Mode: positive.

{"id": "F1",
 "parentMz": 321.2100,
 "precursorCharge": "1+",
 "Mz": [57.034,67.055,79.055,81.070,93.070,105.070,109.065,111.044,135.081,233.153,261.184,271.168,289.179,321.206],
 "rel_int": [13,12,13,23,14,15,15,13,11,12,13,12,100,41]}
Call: Low-mass fragments fit 111.044 C6H7O2+, 109.065 C7H9O+, 105.070 C8H9+, 93.070 C7H9+, 81.070 C6H9+, 79.055 C6H7+, 67.055 C5H7+, 57.034 C3H5O+. Formula: undetermined. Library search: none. RT 5.6 min.

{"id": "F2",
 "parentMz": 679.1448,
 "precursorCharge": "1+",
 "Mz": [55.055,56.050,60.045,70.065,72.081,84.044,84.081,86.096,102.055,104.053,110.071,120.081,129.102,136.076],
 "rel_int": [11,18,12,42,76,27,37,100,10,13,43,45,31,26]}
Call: Low-mass fragments fit 136.076 C8H10NO+, 129.102 C6H13N2O+, 120.081 C8H10N+, 110.071 C5H8N3+, 102.055 C4H8NO2+, 86.096 C5H12N+, 84.081 C5H10N+, 84.044 C4H6NO+, 72.081 C4H10N+, 70.065 C4H8N+, 60.045 C2H6NO+, 56.050 C3H6N+, 55.055 C4H7+. Formula: undetermined. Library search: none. RT 4.8 min.

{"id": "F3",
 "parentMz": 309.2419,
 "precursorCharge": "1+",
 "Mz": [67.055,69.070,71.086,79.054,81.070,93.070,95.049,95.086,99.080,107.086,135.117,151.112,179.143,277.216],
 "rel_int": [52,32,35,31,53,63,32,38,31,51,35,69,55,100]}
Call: Probably FA 18:3;O methyl ester, C19H32O3, as [M+H]+. RT 8.3 min.
Assigned peaks: 67.055 C5H7+; 69.070 C5H9+; 71.086 C5H11+; 79.054 C6H7+; 81.070 C6H9+; 93.070 C7H9+; 95.049 C6H7O+; 95.086 C7H11+; 99.080 C6H11O+; 107.086 C8H11+; 135.117 C10H15+; 151.112 C10H15O+; 179.143 C12H19O+; 277.216 C18H29O2+ (CH4O lost)

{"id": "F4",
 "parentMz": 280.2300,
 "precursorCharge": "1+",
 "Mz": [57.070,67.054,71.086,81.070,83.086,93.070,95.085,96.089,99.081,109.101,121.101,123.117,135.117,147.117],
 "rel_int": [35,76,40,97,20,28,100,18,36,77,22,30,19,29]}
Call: Low-mass fragments fit 71.086 C5H11+, 67.054 C5H7+, 57.070 C4H9+. Formula: undetermined. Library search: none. RT 7.6 min.

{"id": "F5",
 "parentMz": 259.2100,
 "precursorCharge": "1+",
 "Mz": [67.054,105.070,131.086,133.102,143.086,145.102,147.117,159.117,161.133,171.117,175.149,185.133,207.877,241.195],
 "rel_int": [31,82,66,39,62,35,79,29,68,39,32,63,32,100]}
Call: Formula: undetermined. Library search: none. RT 6.9 min.

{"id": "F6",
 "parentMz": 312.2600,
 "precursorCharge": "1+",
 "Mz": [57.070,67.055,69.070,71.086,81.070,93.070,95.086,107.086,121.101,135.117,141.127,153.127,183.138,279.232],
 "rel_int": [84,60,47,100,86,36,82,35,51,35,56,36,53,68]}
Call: Low-mass fragments fit 107.086 C8H11+, 95.086 C7H11+, 93.070 C7H9+, 81.070 C6H9+, 71.086 C5H11+, 69.070 C5H9+, 67.055 C5H7+, 57.070 C4H9+. Formula: undetermined. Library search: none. RT 7.7 min.

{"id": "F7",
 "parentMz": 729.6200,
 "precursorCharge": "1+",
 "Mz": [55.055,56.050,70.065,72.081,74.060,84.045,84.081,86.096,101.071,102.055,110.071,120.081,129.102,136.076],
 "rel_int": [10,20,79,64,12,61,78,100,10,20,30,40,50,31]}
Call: Low-mass fragments fit 136.076 C8H10NO+, 129.102 C6H13N2O+, 120.081 C8H10N+, 110.071 C5H8N3+, 102.055 C4H8NO2+, 101.071 C4H9N2O+, 86.096 C5H12N+, 84.081 C5H10N+, 84.045 C4H6NO+, 74.060 C3H8NO+, 72.081 C4H10N+, 70.065 C4H8N+, 56.050 C3H6N+, 55.055 C4H7+. Formula: undetermined. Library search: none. RT 4.6 min.

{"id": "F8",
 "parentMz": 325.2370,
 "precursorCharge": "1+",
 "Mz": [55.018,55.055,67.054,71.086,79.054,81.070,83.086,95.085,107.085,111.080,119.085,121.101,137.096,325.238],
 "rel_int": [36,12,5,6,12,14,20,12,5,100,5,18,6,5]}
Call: A weak lead: FA 18:3;O2 methyl ester, C19H32O4, [M+H]+. RT 6.6 min.
Assigned peaks: 55.018 C3H3O+; 55.055 C4H7+; 67.054 C5H7+; 71.086 C5H11+; 79.054 C6H7+; 81.070 C6H9+; 83.086 C6H11+; 95.085 C7H11+; 107.085 C8H11+; 111.080 C7H11O+; 119.085 C9H11+; 121.101 C9H13+; 137.096 C9H13O+; 325.238 C19H33O4+ precursor

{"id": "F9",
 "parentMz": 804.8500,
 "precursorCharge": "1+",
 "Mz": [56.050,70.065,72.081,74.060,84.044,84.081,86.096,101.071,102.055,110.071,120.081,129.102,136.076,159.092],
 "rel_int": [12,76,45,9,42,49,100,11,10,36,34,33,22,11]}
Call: Low-mass fragments fit 159.092 C10H11N2+, 136.076 C8H10NO+, 129.102 C6H13N2O+, 120.081 C8H10N+, 110.071 C5H8N3+, 102.055 C4H8NO2+, 101.071 C4H9N2O+, 86.096 C5H12N+, 84.081 C5H10N+, 84.044 C4H6NO+, 74.060 C3H8NO+, 72.081 C4H10N+, 70.065 C4H8N+, 56.050 C3H6N+. Formula: undetermined. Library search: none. RT 4.7 min.

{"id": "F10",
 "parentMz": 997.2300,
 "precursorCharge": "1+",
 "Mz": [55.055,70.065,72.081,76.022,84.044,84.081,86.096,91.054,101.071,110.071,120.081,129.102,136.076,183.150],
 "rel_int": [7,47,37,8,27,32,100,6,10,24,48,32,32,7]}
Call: Low-mass fragments fit 136.076 C8H10NO+, 129.102 C6H13N2O+, 120.081 C8H10N+, 110.071 C5H8N3+, 101.071 C4H9N2O+, 91.054 C7H7+, 86.096 C5H12N+, 84.081 C5H10N+, 84.044 C4H6NO+, 72.081 C4H10N+, 70.065 C4H8N+, 55.055 C4H7+. Formula: undetermined. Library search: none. RT 5.6 min.

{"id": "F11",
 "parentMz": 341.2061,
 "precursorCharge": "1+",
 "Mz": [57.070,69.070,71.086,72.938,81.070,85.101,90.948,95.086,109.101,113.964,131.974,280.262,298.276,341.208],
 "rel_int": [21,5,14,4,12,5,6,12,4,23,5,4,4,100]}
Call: Low-mass fragments fit 109.101 C8H13+, 95.086 C7H11+, 85.101 C6H13+, 81.070 C6H9+, 71.086 C5H11+, 69.070 C5H9+, 57.070 C4H9+. Formula: undetermined. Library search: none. RT 7.3 min.

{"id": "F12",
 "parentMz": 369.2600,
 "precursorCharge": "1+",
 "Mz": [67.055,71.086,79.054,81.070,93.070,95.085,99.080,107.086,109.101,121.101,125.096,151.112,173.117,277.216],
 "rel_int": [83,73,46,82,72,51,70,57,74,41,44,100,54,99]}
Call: Low-mass fragments fit 173.117 C9H17O3+, 151.112 C10H15O+, 125.096 C8H13O+, 121.101 C9H13+, 109.101 C8H13+, 107.086 C8H11+, 99.080 C6H11O+, 95.085 C7H11+, 93.070 C7H9+, 81.070 C6H9+, 79.054 C6H7+, 71.086 C5H11+, 67.055 C5H7+. Formula: undetermined. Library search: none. RT 5.2 min.

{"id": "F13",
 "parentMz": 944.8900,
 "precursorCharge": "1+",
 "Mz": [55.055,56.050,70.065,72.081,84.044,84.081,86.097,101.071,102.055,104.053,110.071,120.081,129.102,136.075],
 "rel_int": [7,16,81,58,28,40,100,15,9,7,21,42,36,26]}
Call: Low-mass fragments fit 136.075 C8H10NO+, 129.102 C6H13N2O+, 120.081 C8H10N+, 110.071 C5H8N3+, 102.055 C4H8NO2+, 101.071 C4H9N2O+, 86.097 C5H12N+, 84.081 C5H10N+, 84.044 C4H6NO+, 72.081 C4H10N+, 70.065 C4H8N+, 56.050 C3H6N+, 55.055 C4H7+. Formula: undetermined. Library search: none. RT 5.9 min.

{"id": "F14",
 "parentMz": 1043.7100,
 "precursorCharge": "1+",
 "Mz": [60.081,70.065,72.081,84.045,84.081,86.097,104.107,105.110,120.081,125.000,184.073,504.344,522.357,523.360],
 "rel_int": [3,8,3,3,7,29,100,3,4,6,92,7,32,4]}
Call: Low-mass fragments fit 104.107 C5H14NO+, 86.097 C5H12N+, 84.081 C5H10N+, 70.065 C4H8N+. Formula: undetermined. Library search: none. RT 6.3 min.

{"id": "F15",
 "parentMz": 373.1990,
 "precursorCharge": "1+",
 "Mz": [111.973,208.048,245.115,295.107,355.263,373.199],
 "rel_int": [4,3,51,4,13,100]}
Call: Best ion formula, uncertain: C20H30NaO5+. RT 5.4 min.
Assigned peaks: 245.115 C13H18NaO3+; 373.199 C20H30NaO5+ precursor

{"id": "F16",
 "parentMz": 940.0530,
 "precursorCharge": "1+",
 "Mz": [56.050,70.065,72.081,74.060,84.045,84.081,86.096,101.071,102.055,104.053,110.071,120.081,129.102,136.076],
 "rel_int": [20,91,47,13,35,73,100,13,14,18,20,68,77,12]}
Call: Low-mass fragments fit 136.076 C8H10NO+, 129.102 C6H13N2O+, 120.081 C8H10N+, 110.071 C5H8N3+, 102.055 C4H8NO2+, 101.071 C4H9N2O+, 86.096 C5H12N+, 84.081 C5H10N+, 84.045 C4H6NO+, 74.060 C3H8NO+, 72.081 C4H10N+, 70.065 C4H8N+, 56.050 C3H6N+. Formula: undetermined. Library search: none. RT 4.2 min.

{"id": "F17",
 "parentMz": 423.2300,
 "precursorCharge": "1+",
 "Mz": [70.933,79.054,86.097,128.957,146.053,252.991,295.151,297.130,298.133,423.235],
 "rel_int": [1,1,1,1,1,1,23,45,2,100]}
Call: Formula candidates: C22H35N2O4S+ 0.12. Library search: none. RT 4.7 min.

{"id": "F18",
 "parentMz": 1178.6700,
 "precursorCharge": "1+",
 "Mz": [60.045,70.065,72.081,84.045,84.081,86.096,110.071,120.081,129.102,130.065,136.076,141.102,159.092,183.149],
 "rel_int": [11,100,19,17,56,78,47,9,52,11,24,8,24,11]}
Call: Low-mass fragments fit 159.092 C10H11N2+, 141.102 C7H13N2O+, 136.076 C8H10NO+, 130.065 C9H8N+, 129.102 C6H13N2O+, 120.081 C8H10N+, 110.071 C5H8N3+, 86.096 C5H12N+, 84.081 C5H10N+, 84.045 C4H6NO+, 72.081 C4H10N+, 70.065 C4H8N+, 60.045 C2H6NO+. Formula: undetermined. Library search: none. RT 4.5 min.

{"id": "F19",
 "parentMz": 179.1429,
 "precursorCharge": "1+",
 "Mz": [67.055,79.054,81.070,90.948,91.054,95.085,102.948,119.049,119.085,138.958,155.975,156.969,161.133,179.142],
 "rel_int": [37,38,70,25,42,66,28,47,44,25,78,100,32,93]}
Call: Composition C12H19O+; not identified further. RT 7.8 min.
Assigned peaks: 67.055 C5H7+; 79.054 C6H7+; 81.070 C6H9+ (C6H10O lost); 91.054 C7H7+ (C5H12O lost); 95.085 C7H11+ (C5H8O lost); 119.085 C9H11+ (C3H8O lost); 161.133 C12H17+ (H2O lost); 179.142 C12H19O+ precursor

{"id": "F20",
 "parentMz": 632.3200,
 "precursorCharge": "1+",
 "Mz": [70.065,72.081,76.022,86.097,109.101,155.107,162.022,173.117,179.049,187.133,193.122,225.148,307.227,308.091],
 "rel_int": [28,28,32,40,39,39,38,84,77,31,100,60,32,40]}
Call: Best ion formula, uncertain: C29H50N3O10S+. RT 4.7 min.
Assigned peaks: 70.065 C4H8N+; 72.081 C4H10N+; 76.022 C2H6NS+; 86.097 C5H12N+; 109.101 C8H13+; 155.107 C9H15O2+; 162.022 C5H8NO3S+; 173.117 C9H17O3+; 187.133 C10H19O3+; 193.122 C12H17O2+; 225.148 C13H21O3+; 307.227 C19H31O3+

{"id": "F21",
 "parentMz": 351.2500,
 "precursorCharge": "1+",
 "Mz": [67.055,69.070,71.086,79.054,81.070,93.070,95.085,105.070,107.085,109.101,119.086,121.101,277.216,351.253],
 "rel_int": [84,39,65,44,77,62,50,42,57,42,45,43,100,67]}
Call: Best ion formula, uncertain: C21H35O4+. RT 4.1 min.
Assigned peaks: 67.055 C5H7+; 69.070 C5H9+; 71.086 C5H11+; 79.054 C6H7+; 81.070 C6H9+; 93.070 C7H9+; 95.085 C7H11+; 105.070 C8H9+; 107.085 C8H11+; 109.101 C8H13+; 119.086 C9H11+; 121.101 C9H13+; 277.216 C18H29O2+ (C3H6O2 lost); 351.253 C21H35O4+ precursor

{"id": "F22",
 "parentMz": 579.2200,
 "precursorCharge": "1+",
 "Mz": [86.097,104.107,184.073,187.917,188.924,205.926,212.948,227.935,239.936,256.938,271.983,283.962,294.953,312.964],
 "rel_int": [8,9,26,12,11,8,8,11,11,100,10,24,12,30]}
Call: Low-mass fragments fit 104.107 C5H14NO+, 86.097 C5H12N+. Formula: undetermined. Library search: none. RT 6.7 min.

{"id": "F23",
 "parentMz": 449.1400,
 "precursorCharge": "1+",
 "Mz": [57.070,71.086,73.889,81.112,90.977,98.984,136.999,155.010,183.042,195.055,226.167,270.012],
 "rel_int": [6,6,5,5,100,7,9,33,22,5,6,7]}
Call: Low-mass fragments fit 71.086 C5H11+, 57.070 C4H9+. Formula: undetermined. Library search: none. RT 8.1 min.

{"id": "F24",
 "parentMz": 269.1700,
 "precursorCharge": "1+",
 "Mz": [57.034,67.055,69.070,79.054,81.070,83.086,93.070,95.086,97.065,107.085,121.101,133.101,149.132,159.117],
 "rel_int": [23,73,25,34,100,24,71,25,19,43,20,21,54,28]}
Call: Low-mass fragments fit 149.132 C11H17+, 133.101 C10H13+, 121.101 C9H13+, 107.085 C8H11+, 97.065 C6H9O+, 95.086 C7H11+, 93.070 C7H9+, 83.086 C6H11+, 81.070 C6H9+, 79.054 C6H7+, 69.070 C5H9+, 67.055 C5H7+, 57.034 C3H5O+. Formula: undetermined. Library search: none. RT 5.1 min.

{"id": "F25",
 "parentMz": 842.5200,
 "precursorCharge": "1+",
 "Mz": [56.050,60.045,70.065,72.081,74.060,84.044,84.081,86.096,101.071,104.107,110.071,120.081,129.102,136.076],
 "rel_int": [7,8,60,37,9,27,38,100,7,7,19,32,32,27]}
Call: Low-mass fragments fit 136.076 C8H10NO+, 129.102 C6H13N2O+, 120.081 C8H10N+, 110.071 C5H8N3+, 104.107 C5H14NO+, 101.071 C4H9N2O+, 86.096 C5H12N+, 84.081 C5H10N+, 84.044 C4H6NO+, 74.060 C3H8NO+, 72.081 C4H10N+, 70.065 C4H8N+, 60.045 C2H6NO+, 56.050 C3H6N+. Formula: undetermined. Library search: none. RT 5.8 min.

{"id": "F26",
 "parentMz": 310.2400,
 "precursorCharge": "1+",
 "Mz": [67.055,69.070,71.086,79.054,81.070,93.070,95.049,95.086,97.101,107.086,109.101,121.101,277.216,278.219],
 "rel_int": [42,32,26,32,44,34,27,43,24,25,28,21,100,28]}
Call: Low-mass fragments fit 109.101 C8H13+, 107.086 C8H11+, 97.101 C7H13+, 95.086 C7H11+, 95.049 C6H7O+, 93.070 C7H9+, 81.070 C6H9+, 79.054 C6H7+, 71.086 C5H11+, 69.070 C5H9+, 67.055 C5H7+. Formula: undetermined. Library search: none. RT 7.1 min.

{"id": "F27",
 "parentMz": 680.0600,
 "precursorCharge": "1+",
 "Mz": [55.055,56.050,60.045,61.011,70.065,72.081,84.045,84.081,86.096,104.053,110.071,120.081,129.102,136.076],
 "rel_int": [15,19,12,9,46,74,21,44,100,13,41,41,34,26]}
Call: Low-mass fragments fit 136.076 C8H10NO+, 129.102 C6H13N2O+, 120.081 C8H10N+, 110.071 C5H8N3+, 86.096 C5H12N+, 84.081 C5H10N+, 84.045 C4H6NO+, 72.081 C4H10N+, 70.065 C4H8N+, 60.045 C2H6NO+, 56.050 C3H6N+, 55.055 C4H7+. Formula: undetermined. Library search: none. RT 4.9 min.

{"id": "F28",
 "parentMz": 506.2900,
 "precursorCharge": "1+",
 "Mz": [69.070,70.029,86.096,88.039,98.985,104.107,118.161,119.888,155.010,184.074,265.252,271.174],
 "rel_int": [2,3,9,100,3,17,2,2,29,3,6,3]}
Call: A weak lead: LPS O-18:3, C24H44NO8P, [M+H]+. RT 6.3 min.
Assigned peaks: 86.096 C5H12N+; 88.039 C3H6NO2+; 104.107 C5H14NO+; 155.010 C3H8O5P+; 265.252 C18H33O+

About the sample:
Organism or sample type: Mus musculus
Instrument: Q Exactive
Extract: methanol-water (1:1)
Material: colon
Method: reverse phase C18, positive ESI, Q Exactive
Project: ABX 3D Mouse Plates 1-16
